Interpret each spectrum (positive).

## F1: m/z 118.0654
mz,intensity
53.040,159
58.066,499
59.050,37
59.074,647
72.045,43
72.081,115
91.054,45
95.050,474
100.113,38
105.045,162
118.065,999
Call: Best ion formula, uncertain: C8H8N+. This spectrum alone may not be enough to confirm it. It comes off at 616 s.

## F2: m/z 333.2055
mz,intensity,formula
71.050,58,C4H7O+
81.071,70,C6H9+
95.086,41,C7H11+
107.086,284,C8H11+
109.065,40,
109.101,111,C8H13+
125.096,211,C8H13O+
153.091,478,C9H13O2+
154.094,46,
193.122,100,C12H17O2+
207.101,793,C12H15O3+
208.105,101,
225.112,69,C12H17O4+
233.153,50,C15H21O2+
257.153,80,C17H21O2+ (C3H8O2 lost)
263.164,250,C16H23O3+ (C4H6O lost)
264.167,37,
275.164,999,C17H23O3+ (C3H6O lost)
276.167,166,
315.195,103,C20H27O3+ (H2O lost)
315.232,101,
333.204,94,C20H29O4+ (precursor)
Call: Tentatively Cannabichromanon, CCCCCc1cc(O)c2c(c1)OC(C)(C)C(CCC(C)=O)C2=O or a related isomer (C20H28O4, [M+H]+). Class: Benzopyrans. It comes off at 617 s.
Ranked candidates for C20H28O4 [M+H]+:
  Cannabichromanon, CCCCCc1cc(O)c2c(c1)OC(C)(C)C(CCC(C)=O)C2=O: 47%
  none of these: 53%

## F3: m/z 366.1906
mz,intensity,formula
57.034,108,C3H5O+
59.050,36,
59.061,39,
85.065,287,C5H9O+
99.081,999,C6H11O+
100.084,52,
100.113,142,
113.096,33,
Call: Best ion formula, uncertain: C19H28NO6+. It comes off at 617 s.

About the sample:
Organism listed for the study: Water
Sample: method: in-house method, reversed-phase LC-HRMS; material: river water passive sampler extract
Repository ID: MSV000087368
